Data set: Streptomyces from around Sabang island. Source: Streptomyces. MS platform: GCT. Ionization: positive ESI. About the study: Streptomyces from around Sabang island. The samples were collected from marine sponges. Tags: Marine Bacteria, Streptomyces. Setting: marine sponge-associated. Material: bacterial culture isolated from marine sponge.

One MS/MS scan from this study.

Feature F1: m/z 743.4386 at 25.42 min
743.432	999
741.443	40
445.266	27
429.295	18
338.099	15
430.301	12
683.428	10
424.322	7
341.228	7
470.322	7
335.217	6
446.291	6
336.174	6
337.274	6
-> Best ion formula, uncertain: C40H64NaO11+.
